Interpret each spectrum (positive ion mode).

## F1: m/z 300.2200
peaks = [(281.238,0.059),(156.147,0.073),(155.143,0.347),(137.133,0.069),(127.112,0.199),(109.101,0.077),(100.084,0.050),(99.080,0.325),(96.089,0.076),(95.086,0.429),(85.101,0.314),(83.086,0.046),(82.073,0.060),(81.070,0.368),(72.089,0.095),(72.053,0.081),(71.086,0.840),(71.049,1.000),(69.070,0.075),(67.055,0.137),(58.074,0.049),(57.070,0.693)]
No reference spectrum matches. Formula: undetermined. Small ions: 137.133 C10H17+, 109.101 C8H13+, 99.080 C6H11O+, 95.086 C7H11+, 85.101 C6H13+, 81.070 C6H9+, 71.086 C5H11+, 71.049 C4H7O+, 69.070 C5H9+, 67.055 C5H7+, 57.070 C4H9+. RT = 457 s

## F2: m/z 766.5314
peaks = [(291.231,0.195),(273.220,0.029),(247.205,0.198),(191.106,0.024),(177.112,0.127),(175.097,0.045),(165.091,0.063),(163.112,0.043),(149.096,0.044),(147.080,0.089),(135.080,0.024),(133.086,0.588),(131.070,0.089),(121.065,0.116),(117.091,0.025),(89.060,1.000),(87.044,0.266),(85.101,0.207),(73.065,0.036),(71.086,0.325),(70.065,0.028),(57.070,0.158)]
Tentatively CCCCCCCCCc1ccc(OCCOCCOCCOCCOCCOCCOCCOCCOCCOCCOCCOCCO)cc1 or a related isomer (C39H72O13, [M+NH4]+). Confidence 0.52. RT = 457 s.
Annotated peaks: m/z 291.231 C19H31O2+; m/z 247.205 C17H27O+; m/z 177.112 C8H17O4+; m/z 175.097 C8H15O4+; m/z 165.091 C10H13O2+; m/z 163.112 C11H15O+; m/z 149.096 C10H13O+; m/z 147.080 C10H11O+; m/z 133.086 C6H13O3+; m/z 131.070 C6H11O3+; m/z 121.065 C8H9O+; m/z 89.060 C4H9O2+; m/z 87.044 C4H7O2+; m/z 85.101 C6H13+; m/z 71.086 C5H11+; m/z 57.070 C4H9+
Structure candidates for C39H72O13 [M+NH4]+, most likely first: CCCCCCCCCc1ccc(OCCOCCOCCOCCOCCOCCOCCOCCOCCOCCOCCOCCO)cc1 (0.33); CCCCCCC(C)(C)c1ccc(OCCOCCOCCOCCOCCOCCOCCOCCOCCOCCOCCOCCO)cc1 (0.04); none of these (0.63)

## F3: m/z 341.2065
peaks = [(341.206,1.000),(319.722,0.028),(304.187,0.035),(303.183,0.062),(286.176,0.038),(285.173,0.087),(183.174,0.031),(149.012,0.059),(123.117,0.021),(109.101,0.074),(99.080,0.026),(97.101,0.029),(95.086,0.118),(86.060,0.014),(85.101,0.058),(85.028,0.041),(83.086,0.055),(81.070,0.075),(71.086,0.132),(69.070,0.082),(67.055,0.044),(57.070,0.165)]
Tentative composition C17H29N2O5+. The call may need more than this one scan. Confidence 0.55. RT = 458 s.
Annotated peaks: m/z 341.206 C17H29N2O5+ precursor; m/z 183.174 C12H23O+; m/z 123.117 C9H15+; m/z 109.101 C8H13+; m/z 99.080 C6H11O+; m/z 97.101 C7H13+; m/z 95.086 C7H11+; m/z 86.060 C4H8NO+; m/z 85.101 C6H13+; m/z 85.028 C4H5O2+; m/z 83.086 C6H11+; m/z 81.070 C6H9+; m/z 71.086 C5H11+; m/z 69.070 C5H9+; m/z 67.055 C5H7+; m/z 57.070 C4H9+
Structure candidates for C17H28N2O5 [M+H]+, most likely first: Perindoprilat, CCCC(NC(C)C(=O)N1C(C(=O)O)CC2CCCCC21)C(=O)O (0.51); none of these (0.49)

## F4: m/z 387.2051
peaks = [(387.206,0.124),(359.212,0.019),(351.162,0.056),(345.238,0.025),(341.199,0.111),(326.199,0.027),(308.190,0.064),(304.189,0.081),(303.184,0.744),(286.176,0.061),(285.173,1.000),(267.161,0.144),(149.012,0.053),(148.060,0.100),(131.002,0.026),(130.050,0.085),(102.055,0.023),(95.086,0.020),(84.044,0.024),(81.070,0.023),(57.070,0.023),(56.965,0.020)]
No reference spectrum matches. Formula: undetermined. Neutral losses: CH2O2 to 341.199. Small ions: 130.050 C5H8NO3+. RT = 458 s

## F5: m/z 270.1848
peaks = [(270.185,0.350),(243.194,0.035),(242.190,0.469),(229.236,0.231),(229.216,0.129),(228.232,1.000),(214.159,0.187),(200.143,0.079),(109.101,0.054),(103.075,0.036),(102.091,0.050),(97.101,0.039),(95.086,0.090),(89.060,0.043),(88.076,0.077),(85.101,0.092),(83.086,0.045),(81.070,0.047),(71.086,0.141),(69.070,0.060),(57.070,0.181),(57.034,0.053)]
Composition C18H24NO+; not identified further. This scan alone may not settle the call. Much of the strong signal is not assigned to this ion. RT = 459 s

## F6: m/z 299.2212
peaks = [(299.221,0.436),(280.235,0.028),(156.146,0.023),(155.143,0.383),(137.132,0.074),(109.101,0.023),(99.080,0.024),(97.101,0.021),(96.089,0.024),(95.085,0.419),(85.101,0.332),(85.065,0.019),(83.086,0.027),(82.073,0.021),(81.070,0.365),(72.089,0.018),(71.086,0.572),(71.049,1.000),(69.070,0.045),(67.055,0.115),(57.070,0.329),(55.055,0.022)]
Tentative composition C17H31O4+. RT = 459 s.
Annotated peaks: m/z 299.221 C17H31O4+ precursor; m/z 155.143 C10H19O+; m/z 137.132 C10H17+; m/z 95.085 C7H11+; m/z 85.101 C6H13+; m/z 81.070 C6H9+; m/z 71.086 C5H11+; m/z 71.049 C4H7O+; m/z 69.070 C5H9+; m/z 67.055 C5H7+; m/z 57.070 C4H9+

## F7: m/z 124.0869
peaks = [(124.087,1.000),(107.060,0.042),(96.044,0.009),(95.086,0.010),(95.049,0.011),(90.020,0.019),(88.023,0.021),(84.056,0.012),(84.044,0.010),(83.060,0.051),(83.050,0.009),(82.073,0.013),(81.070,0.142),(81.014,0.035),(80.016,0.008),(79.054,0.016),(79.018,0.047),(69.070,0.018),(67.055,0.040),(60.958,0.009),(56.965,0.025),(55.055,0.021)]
Composition C6H10N3+; not identified further. RT = 459 s

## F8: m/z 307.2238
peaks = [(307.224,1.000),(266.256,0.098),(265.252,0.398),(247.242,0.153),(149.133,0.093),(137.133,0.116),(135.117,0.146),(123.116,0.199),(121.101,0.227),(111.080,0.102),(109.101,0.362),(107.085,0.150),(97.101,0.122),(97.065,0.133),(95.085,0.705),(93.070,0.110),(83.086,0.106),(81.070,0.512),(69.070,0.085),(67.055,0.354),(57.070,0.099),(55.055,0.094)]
Tentative composition C17H32NaO3+. Another ion of the same compound would help confirm this. Confidence 0.66. RT = 459 s.
Annotated peaks: m/z 307.224 C17H32NaO3+ precursor; m/z 149.133 C11H17+; m/z 137.133 C10H17+; m/z 135.117 C10H15+; m/z 123.116 C9H15+; m/z 121.101 C9H13+; m/z 111.080 C7H11O+; m/z 109.101 C8H13+; m/z 107.085 C8H11+; m/z 97.101 C7H13+; m/z 97.065 C6H9O+; m/z 95.085 C7H11+; m/z 93.070 C7H9+; m/z 83.086 C6H11+; m/z 81.070 C6H9+; m/z 69.070 C5H9+; m/z 67.055 C5H7+; m/z 57.070 C4H9+; m/z 55.055 C4H7+

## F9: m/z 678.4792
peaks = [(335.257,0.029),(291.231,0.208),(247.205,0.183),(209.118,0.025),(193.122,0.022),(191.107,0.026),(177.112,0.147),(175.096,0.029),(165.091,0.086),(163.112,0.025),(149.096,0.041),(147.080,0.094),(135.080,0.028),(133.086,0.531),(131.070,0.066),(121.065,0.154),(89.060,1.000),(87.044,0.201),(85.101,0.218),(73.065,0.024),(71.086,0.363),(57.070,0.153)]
Tentatively CCCCCCCCCc1ccc(OCCOCCOCCOCCOCCOCCOCCOCCOCCOCCO)cc1 or a related isomer (C35H64O11, [M+NH4]+). Confidence 0.52. RT = 459 s.
Annotated peaks: m/z 291.231 C19H31O2+; m/z 247.205 C17H27O+; m/z 177.112 C8H17O4+; m/z 165.091 C10H13O2+; m/z 149.096 C10H13O+; m/z 147.080 C10H11O+; m/z 133.086 C6H13O3+; m/z 131.070 C6H11O3+; m/z 121.065 C8H9O+; m/z 89.060 C4H9O2+; m/z 87.044 C4H7O2+; m/z 85.101 C6H13+; m/z 71.086 C5H11+; m/z 57.070 C4H9+
Structure candidates for C35H64O11 [M+NH4]+, most likely first: CCCCCCCCCc1ccc(OCCOCCOCCOCCOCCOCCOCCOCCOCCOCCO)cc1 (0.18); CCCCCCC(C)(C)c1ccc(OCCOCCOCCOCCOCCOCCOCCOCCOCCOCCO)cc1 (0.14); CC(C)CC(C)CC(C)c1ccc(OCCOCCOCCOCCOCCOCCOCCOCCOCCOCCO)cc1 (0.06); none of these (0.62)

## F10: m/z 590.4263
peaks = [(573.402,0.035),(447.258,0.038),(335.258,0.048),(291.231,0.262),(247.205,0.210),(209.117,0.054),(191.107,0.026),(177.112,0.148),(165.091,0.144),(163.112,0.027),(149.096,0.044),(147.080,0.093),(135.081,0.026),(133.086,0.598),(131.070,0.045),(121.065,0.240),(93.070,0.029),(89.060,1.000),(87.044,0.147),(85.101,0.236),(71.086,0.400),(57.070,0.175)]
Tentatively CCCCCCCCCc1ccc(OCCOCCOCCOCCOCCOCCOCCOCCO)cc1 or a related isomer (C31H56O9, [M+NH4]+). Likely class: Phenol ethers. Confidence 0.52. RT = 460 s.
Annotated peaks: m/z 291.231 C19H31O2+; m/z 247.205 C17H27O+; m/z 209.117 C12H17O3+; m/z 165.091 C10H13O2+; m/z 149.096 C10H13O+; m/z 147.080 C10H11O+; m/z 131.070 C6H11O3+; m/z 121.065 C8H9O+; m/z 87.044 C4H7O2+; m/z 85.101 C6H13+; m/z 71.086 C5H11+; m/z 57.070 C4H9+
Structure candidates for C31H56O9 [M+NH4]+, most likely first: CCCCCCCCCc1ccc(OCCOCCOCCOCCOCCOCCOCCOCCO)cc1 (0.30); CCCCCCC(C)(C)c1ccc(OCCOCCOCCOCCOCCOCCOCCOCCO)cc1 (0.20); none of these (0.50)

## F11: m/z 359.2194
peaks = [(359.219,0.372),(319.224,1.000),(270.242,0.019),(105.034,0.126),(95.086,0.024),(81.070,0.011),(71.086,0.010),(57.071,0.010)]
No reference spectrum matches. Candidate ion formulas, none certain: C20H32NaO4+ 0.21. RT = 460 s

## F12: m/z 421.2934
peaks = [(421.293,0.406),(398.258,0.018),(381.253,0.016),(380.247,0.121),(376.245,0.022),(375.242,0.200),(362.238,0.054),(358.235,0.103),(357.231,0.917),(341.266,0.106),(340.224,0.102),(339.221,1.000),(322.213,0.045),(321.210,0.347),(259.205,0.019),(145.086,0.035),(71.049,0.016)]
Tentative composition C25H41O5+. This scan alone may not settle the call. Much of the strong signal is not assigned to this ion. RT = 460 s

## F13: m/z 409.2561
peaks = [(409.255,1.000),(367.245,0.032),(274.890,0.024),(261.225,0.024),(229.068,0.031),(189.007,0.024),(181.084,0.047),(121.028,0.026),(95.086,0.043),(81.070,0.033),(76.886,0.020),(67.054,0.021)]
Tentative composition C21H38NaO6+. Confidence 0.65. RT = 461 s.
Annotated peaks: m/z 409.255 C21H38NaO6+ precursor; m/z 367.245 C19H36NaO5+ (loss of C2H2O); m/z 229.068 C8H14NaO6+; m/z 181.084 C8H14NaO3+; m/z 121.028 C7H5O2+; m/z 95.086 C7H11+; m/z 81.070 C6H9+; m/z 67.054 C5H7+
Structure candidates for C21H38O6 [M+Na]+, most likely first: 2-(2-methoxy-2-oxoethyl)-3-tetradecylbutanedioic acid, CCCCCCCCCCCCCCC(C(=O)O)C(CC(=O)OC)C(=O)O (0.11); none of these (0.89)

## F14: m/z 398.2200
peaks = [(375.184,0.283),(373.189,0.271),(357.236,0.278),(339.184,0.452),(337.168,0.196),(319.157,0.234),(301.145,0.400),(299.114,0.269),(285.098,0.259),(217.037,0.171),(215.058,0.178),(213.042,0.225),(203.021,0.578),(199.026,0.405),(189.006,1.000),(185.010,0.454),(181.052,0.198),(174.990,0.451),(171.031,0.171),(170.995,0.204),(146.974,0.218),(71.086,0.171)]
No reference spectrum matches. Formula: undetermined. Small ions: 71.086 C5H11+. RT = 462 s

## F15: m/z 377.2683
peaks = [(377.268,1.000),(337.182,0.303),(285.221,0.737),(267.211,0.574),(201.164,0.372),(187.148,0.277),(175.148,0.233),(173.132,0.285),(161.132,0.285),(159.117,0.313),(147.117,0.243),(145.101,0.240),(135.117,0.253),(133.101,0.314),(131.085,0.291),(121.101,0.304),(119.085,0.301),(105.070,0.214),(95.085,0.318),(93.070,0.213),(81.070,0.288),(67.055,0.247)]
Likely the lipid MG 20:5 (C23H36O4, [M+H]+). Confidence 0.80. RT = 462 s.
Annotated peaks: m/z 377.268 C23H37O4+ precursor; m/z 285.221 C20H29O+ (loss of C3H8O3); m/z 267.211 C20H27+; m/z 201.164 C15H21+; m/z 187.148 C14H19+; m/z 175.148 C13H19+; m/z 173.132 C13H17+; m/z 161.132 C12H17+; m/z 159.117 C12H15+; m/z 147.117 C11H15+; m/z 145.101 C11H13+; m/z 135.117 C10H15+; m/z 133.101 C10H13+; m/z 131.085 C10H11+; m/z 121.101 C9H13+; m/z 119.085 C9H11+; m/z 105.070 C8H9+; m/z 95.085 C7H11+; m/z 93.070 C7H9+; m/z 81.070 C6H9+; m/z 67.055 C5H7+

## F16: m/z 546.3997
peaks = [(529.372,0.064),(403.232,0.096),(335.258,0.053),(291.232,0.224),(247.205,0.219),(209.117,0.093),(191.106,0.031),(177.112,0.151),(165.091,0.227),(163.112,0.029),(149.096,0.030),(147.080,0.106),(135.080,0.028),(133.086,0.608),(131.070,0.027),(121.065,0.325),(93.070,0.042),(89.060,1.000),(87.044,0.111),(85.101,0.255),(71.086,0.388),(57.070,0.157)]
Tentatively CCCCCCCCCc1ccc(OCCOCCOCCOCCOCCOCCOCCO)cc1 or a related isomer (C29H52O8, [M+NH4]+). Confidence 0.52. RT = 462 s.
Annotated peaks: m/z 529.372 C29H53O8+ (loss of NH3); m/z 403.232 C20H35O8+; m/z 291.232 C19H31O2+; m/z 247.205 C17H27O+; m/z 209.117 C12H17O3+; m/z 165.091 C10H13O2+; m/z 147.080 C10H11O+; m/z 121.065 C8H9O+; m/z 93.070 C7H9+; m/z 87.044 C4H7O2+; m/z 85.101 C6H13+; m/z 71.086 C5H11+; m/z 57.070 C4H9+
Structure candidates for C29H52O8 [M+NH4]+, most likely first: CCCCCCCCCc1ccc(OCCOCCOCCOCCOCCOCCOCCO)cc1 (0.22); CCCCCCC(C)(C)c1ccc(OCCOCCOCCOCCOCCOCCOCCO)cc1 (0.18); none of these (0.60)

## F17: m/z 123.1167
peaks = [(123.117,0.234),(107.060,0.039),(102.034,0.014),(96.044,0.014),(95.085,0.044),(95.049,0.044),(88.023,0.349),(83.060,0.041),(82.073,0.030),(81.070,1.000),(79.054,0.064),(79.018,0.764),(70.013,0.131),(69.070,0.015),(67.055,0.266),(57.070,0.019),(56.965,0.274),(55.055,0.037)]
Composition C9H15+; not identified further. RT = 463 s

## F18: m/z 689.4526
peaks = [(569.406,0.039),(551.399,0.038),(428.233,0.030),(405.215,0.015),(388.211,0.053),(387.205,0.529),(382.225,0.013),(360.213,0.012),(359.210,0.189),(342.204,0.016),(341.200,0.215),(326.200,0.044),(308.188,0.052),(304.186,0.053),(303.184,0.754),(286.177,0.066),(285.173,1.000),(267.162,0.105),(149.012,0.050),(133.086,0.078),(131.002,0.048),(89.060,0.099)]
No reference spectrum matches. Formula: undetermined. Small ions: 133.086 C6H13O3+, 89.060 C4H9O2+. RT = 463 s

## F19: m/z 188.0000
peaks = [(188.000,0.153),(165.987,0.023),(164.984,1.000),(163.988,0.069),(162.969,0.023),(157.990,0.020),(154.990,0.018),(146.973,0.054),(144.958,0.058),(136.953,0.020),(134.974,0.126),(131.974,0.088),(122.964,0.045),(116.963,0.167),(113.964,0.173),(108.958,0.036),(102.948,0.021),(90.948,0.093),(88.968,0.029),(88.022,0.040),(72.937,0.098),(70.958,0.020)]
Reads as inorganic or metal-containing ion. Confidence 0.80. RT = 464 s

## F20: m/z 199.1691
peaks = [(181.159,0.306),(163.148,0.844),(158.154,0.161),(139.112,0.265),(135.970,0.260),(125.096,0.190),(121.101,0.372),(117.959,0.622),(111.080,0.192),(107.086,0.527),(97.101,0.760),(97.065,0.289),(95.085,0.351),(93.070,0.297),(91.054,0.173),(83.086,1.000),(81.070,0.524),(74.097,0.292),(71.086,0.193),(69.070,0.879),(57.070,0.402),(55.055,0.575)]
Tentatively 5-Dodecanolide, CCCCCCCC1CCCC(=O)O1 or a related isomer (C12H22O2, [M+H]+). Confidence 0.68. RT = 464 s.
Annotated peaks: m/z 181.159 C12H21O+ (loss of H2O); m/z 163.148 C12H19+ (loss of 2 H2O); m/z 139.112 C9H15O+ (loss of C3H8O); m/z 125.096 C8H13O+ (loss of C4H10O); m/z 121.101 C9H13+ (loss of C3H10O2); m/z 111.080 C7H11O+ (loss of C5H12O); m/z 107.086 C8H11+ (loss of C4H12O2); m/z 97.101 C7H13+; m/z 97.065 C6H9O+; m/z 95.085 C7H11+; m/z 93.070 C7H9+; m/z 91.054 C7H7+; m/z 83.086 C6H11+; m/z 81.070 C6H9+; m/z 71.086 C5H11+; m/z 69.070 C5H9+; m/z 57.070 C4H9+; m/z 55.055 C4H7+
Structure candidates for C12H22O2 [M+H]+, most likely first: 5-Dodecanolide, CCCCCCCC1CCCC(=O)O1 (0.14); gamma-Dodecalactone, CCCCCCCCC1CCC(=O)O1 (0.08); 5-heptyl-3-methyloxolan-2-one, CCCCCCCC1CC(C)C(=O)O1 (0.05); 7-Hexyloxepan-2-one, CCCCCCC1CCCCC(=O)O1 (0.05); none of these (0.68)

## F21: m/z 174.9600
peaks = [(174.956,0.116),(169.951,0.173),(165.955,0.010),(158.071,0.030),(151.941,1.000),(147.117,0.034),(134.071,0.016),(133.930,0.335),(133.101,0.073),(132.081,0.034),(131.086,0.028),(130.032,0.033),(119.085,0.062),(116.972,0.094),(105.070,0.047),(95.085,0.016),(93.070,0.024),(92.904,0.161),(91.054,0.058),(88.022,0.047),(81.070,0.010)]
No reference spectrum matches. Formula: undetermined. RT = 465 s

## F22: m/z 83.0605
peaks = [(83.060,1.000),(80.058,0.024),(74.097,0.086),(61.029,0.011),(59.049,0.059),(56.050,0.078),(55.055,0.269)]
Likely formula C4H6N2 ([M+H]+, ion C4H7N2+). RT = 467 s

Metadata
Source given for the study: food fermentation metagenome
Acquired on: Q Exactive
Study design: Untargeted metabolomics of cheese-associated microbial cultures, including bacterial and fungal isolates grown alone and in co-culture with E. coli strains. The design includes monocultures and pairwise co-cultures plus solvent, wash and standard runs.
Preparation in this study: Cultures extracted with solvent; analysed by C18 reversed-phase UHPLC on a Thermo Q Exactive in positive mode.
Method: C18 RP-UHPLC positive, Q Exactive
Study: cheese cultures - Jan 2018
MassIVE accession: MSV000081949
